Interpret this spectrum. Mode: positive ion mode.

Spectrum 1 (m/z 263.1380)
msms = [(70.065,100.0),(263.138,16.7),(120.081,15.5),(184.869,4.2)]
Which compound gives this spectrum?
Ion C14H19N2O3+, likely [M+H]+ of C14H18N2O3; structure open. Retention time: 189 s.
Ranked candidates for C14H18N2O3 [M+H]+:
Prolylyphenylalanine, O=C(O)C(Cc1ccccc1)NC(=O)C1CCCN1 (37%)
other (63%)
Peak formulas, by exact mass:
70.065 = C4H8N+
120.081 = C8H10N+
263.138 = C14H19N2O3+ (precursor)

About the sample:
Organism: Rattus norvegicus
Acquired on: Q Exactive
Setting: site NY
Material: cecum
Extract: 50% MeOH
Method: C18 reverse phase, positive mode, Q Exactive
Study: CMI - SEED - Cecum Metabolomics
Accession: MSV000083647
